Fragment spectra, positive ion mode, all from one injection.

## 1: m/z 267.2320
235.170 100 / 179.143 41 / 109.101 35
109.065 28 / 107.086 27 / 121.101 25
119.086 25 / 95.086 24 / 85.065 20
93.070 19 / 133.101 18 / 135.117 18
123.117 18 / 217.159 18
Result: C17H31O2+; most likely C17H30O2 as [M+H]+. No structure assigned. Observed at 21.4 min.
Peak assignments: 85.065 = C5H9O+ | 93.070 = C7H9+ | 95.086 = C7H11+ | 107.086 = C8H11+ | 109.065 = C7H9O+ | 109.101 = C8H13+ | 119.086 = C9H11+ | 121.101 = C9H13+ | 123.117 = C9H15+ | 133.101 = C10H13+ | 135.117 = C10H15+ | 179.143 = C12H19O+ (loss of C5H12O)

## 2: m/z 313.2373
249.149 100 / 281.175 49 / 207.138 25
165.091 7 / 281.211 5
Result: Composition C18H33O4+; not identified further. Another ion of the same compound would help confirm this. Much of the strong signal is not assigned to this ion. Observed at 21.5 min.

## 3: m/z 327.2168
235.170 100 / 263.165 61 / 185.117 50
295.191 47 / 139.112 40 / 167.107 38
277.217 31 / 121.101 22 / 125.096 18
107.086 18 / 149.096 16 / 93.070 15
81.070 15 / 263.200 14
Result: C18H31O5+; most likely C18H30O5 as [M+H]+. No structure assigned. Observed at 21.5 min.
Peak assignments: 81.070 = C6H9+ | 93.070 = C7H9+ | 107.086 = C8H11+ | 121.101 = C9H13+ | 125.096 = C8H13O+ | 139.112 = C9H15O+ | 149.096 = C10H13O+ | 167.107 = C10H15O2+ | 185.117 = C10H17O3+ | 235.170 = C15H23O2+ (loss of C3H8O3) | 263.165 = C16H23O3+ (loss of C2H8O2) | 263.200 = C17H27O2+ (loss of CH2O2 + H2O) | 295.191 = C17H27O4+ (loss of CH4O)

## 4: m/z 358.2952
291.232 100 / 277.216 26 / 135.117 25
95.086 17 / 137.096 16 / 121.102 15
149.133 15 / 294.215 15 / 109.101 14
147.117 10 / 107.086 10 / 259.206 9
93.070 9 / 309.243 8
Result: Ion formula probably C20H40NO4+. Observed at 21.4 min.
Peak assignments: 93.070 = C7H9+ | 95.086 = C7H11+ | 107.086 = C8H11+ | 109.101 = C8H13+ | 121.102 = C9H13+ | 135.117 = C10H15+ | 137.096 = C9H13O+ | 147.117 = C11H15+ | 149.133 = C11H17+ | 259.206 = C18H27O+ (loss of C2H13NO3) | 277.216 = C18H29O2+ (loss of C2H11NO2) | 291.232 = C19H31O2+ (loss of CH9NO2) | 309.243 = C19H33O3+ (loss of CH7NO)

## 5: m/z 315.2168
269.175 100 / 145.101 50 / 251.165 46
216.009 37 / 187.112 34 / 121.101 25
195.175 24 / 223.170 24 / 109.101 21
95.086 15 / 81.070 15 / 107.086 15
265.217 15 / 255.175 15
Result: C17H31O5+; most likely C17H30O5 as [M+H]+. No structure assigned. Observed at 21.4 min.
Peak assignments: 81.070 = C6H9+ | 95.086 = C7H11+ | 107.086 = C8H11+ | 109.101 = C8H13+ | 121.101 = C9H13+ | 145.101 = C11H13+ | 195.175 = C13H23O+ | 223.170 = C14H23O2+ (loss of C3H8O3) | 251.165 = C15H23O3+ (loss of C2H8O2) | 269.175 = C15H25O4+ (loss of C2H6O)

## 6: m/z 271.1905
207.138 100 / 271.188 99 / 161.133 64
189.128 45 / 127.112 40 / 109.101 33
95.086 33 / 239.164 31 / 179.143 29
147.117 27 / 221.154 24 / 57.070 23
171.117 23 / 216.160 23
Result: Neutral losses: CH4O to 239.164. Ranked ion formulas (unconfirmed): C15H27O4+ (92% of fragment height). Top candidate: [M+H]+ of C15H26O4. If C15H27O4+: assigned ions: 239.164 C14H23O3+, 221.154 C14H21O2+, 207.138 C13H19O2+, 189.128 C13H17O+, 179.143 C12H19O+, 171.117 C13H15+, 161.133 C12H17+, 147.117 C11H15+, 127.112 C8H15O+, 109.101 C8H13+, 95.086 C7H11+, 57.070 C4H9+. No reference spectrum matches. Observed at 21.5 min.

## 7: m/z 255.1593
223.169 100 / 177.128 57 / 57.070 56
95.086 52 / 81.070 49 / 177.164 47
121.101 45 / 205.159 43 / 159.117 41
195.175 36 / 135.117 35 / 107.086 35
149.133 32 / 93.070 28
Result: Ion formula probably C14H23O4+. Observed at 21.5 min.
Peak assignments: 57.070 = C4H9+ | 81.070 = C6H9+ | 93.070 = C7H9+ | 95.086 = C7H11+ | 107.086 = C8H11+ | 121.101 = C9H13+ | 135.117 = C10H15+ | 149.133 = C11H17+ | 159.117 = C12H15+ (loss of C2H8O4) | 177.128 = C12H17O+ (loss of C2H6O3) | 177.164 = C13H21+ (loss of CH2O4)

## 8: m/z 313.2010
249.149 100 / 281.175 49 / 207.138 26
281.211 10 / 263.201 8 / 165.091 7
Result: C17H29O5+; most likely C17H28O5 as [M+H]+. No structure assigned. Observed at 21.5 min.
Peak assignments: 165.091 = C10H13O2+ | 207.138 = C13H19O2+ | 249.149 = C15H21O3+ (loss of C2H8O2) | 281.175 = C16H25O4+ (loss of CH4O)

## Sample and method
Source given for the study: environmental samples
Study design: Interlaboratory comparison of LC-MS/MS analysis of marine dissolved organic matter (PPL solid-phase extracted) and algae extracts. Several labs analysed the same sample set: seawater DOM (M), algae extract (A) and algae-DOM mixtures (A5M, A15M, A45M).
Sample metadata: extract: PPL solid-phase extraction; material: algae extract 45% in marine DOM; method: laboratory 24
Study: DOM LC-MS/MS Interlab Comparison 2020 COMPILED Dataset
